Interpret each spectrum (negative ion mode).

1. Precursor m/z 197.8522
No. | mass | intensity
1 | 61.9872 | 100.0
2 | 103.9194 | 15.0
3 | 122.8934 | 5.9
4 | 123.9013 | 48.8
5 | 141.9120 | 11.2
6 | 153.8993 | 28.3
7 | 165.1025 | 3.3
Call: Likely inorganic or metal-containing ion. Confidence 0.80. The spectrum may be mixed. Observed at 7.3 min. Energy setting: 30.

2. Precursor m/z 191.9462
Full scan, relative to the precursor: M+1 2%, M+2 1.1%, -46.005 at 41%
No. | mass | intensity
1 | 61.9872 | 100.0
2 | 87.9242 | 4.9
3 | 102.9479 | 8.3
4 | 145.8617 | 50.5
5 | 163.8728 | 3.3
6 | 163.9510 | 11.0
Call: Likely inorganic or metal-containing ion. Confidence 0.80. Observed at 7.4 min. Energy setting: 30.

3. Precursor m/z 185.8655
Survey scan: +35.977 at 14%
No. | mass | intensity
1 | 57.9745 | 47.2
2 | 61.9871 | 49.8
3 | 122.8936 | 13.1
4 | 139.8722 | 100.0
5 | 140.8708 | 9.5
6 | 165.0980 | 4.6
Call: Likely inorganic or metal-containing ion. Confidence 0.80. Observed at 7.5 min. Energy setting: 30.

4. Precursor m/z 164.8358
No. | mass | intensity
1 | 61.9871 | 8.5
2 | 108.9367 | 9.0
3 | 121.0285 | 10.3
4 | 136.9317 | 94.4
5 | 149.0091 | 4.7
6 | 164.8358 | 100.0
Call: Likely inorganic or metal-containing ion. Confidence 0.80. Observed at 7.6 min. Energy setting: 30.

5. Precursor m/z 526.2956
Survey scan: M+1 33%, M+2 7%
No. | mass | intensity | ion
1 | 78.9578 | 100.0 | O3P-
2 | 114.0235 | 21.9 | 
3 | 118.8340 | 19.6 | 
4 | 165.0991 | 32.6 | 
5 | 193.1974 | 21.3 | 
6 | 214.0144 | 19.8 | 
7 | 292.7477 | 23.2 | 
8 | 432.0246 | 26.7 | 
9 | 496.2075 | 26.6 | 
10 | 526.2959 | 43.3 | C27H45NO7P- precursor
Call: Likely the lipid LPE 22:5 (C27H46NO7P, [M-H]-). A better scan would help confirm this. Confidence 0.84. Observed at 7.6 min. Energy setting: 30.

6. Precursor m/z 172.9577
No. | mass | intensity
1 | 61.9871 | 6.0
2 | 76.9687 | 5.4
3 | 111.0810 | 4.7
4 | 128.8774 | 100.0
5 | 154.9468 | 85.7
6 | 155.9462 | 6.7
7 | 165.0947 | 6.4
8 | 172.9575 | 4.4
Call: Likely inorganic or metal-containing ion. Confidence 0.80. The spectrum may be mixed. Observed at 7.7 min. Energy setting: 30.

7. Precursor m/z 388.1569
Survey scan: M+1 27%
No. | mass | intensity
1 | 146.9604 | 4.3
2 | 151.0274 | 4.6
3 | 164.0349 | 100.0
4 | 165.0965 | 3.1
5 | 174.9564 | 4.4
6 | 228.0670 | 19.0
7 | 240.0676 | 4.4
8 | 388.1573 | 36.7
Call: Tentative formulas, best first: C21H23FNO5-, score 0.46. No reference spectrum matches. Observed at 7.9 min. Energy setting: 30.

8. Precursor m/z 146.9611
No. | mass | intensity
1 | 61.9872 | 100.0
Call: Likely inorganic or metal-containing ion. Confidence 0.80. The spectrum may be mixed. Observed at 8.1 min. Energy setting: 30.

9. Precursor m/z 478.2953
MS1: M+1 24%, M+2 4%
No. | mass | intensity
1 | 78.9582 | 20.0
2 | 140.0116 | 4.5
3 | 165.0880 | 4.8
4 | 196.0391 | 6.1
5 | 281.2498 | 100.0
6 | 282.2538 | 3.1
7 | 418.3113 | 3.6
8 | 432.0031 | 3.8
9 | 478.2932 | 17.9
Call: Ion formula C23H45NO7P-; adduct and structure open. A better scan would help confirm this. Observed at 8.2 min. Energy setting: 30.

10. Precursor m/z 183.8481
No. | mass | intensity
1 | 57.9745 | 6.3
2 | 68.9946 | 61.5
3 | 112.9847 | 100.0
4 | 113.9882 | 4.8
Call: Likely inorganic or metal-containing ion. Confidence 0.80. The spectrum may be mixed. Observed at 8.2 min. Energy setting: 30.

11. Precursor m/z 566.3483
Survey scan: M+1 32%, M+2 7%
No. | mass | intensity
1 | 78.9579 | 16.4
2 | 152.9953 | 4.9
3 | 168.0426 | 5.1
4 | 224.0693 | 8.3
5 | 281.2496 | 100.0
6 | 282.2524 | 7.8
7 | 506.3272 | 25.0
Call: Best ion formula, uncertain: C27H53NO9P-. A better scan would help confirm this. Observed at 8.2 min. Energy setting: 30.

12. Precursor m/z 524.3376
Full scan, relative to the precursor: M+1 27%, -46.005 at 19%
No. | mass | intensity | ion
1 | 78.9580 | 100.0 | O3P-
2 | 102.9076 | 9.5 | 
3 | 136.8214 | 10.5 | 
4 | 152.9950 | 16.3 | C3H6O5P-
5 | 155.9127 | 11.4 | 
6 | 165.0907 | 16.7 | C10H13O2-
7 | 179.0715 | 10.1 | 
8 | 205.2290 | 12.5 | 
9 | 221.0591 | 13.0 | 
10 | 224.0700 | 17.0 | 
11 | 464.3139 | 77.6 | C23H47NO6P- loss of C2H4O2
12 | 489.3731 | 13.4 | 
Call: Ion formula C25H51NO8P-; adduct and structure open. Class: Glycerophospholipids. A better scan would help confirm this. Confidence 0.96. Observed at 8.3 min. Energy setting: 30.

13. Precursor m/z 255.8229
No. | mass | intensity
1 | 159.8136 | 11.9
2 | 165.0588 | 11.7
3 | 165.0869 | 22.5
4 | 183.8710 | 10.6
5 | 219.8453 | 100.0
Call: Likely inorganic or metal-containing ion. Confidence 0.65. Observed at 8.3 min. Energy setting: 30.

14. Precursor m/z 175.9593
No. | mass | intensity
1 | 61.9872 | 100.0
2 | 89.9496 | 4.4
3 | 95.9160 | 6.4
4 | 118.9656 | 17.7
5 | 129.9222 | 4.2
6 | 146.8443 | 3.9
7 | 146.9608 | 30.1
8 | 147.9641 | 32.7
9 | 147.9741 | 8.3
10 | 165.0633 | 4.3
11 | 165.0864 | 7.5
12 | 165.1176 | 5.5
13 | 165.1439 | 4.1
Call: Likely inorganic or metal-containing ion. Confidence 0.80. The spectrum may be mixed. Observed at 8.4 min. Energy setting: 30.

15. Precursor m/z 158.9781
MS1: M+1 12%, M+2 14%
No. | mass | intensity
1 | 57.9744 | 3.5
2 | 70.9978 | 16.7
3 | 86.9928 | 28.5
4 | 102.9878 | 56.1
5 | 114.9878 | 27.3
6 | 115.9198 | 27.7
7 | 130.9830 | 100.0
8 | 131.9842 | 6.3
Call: Mass differences fit CO to 130.9830, CO2 to 114.9878. No confident formula. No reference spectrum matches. Observed at 8.5 min. Energy setting: 30.

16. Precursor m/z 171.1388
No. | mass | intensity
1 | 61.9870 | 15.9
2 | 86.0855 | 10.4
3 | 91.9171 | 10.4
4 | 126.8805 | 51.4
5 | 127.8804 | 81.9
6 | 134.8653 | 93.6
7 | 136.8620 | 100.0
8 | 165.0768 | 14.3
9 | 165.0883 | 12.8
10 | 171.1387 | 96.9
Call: Likely inorganic or metal-containing ion. Confidence 0.80. The spectrum may be mixed. Observed at 8.5 min. Energy setting: 30.

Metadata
Organism: Homo sapiens
Mass spectrometer: Thermo Q Exactive Orbitrap
Preparation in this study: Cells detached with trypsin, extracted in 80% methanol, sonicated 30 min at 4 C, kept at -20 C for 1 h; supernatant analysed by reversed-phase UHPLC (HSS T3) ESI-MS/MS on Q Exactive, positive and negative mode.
Sample metadata: method: negative mode, reversed phase; treatment: normoxia (control); material: cultured cells; strain: T24 bladder cancer cell line; time: 24 h
Data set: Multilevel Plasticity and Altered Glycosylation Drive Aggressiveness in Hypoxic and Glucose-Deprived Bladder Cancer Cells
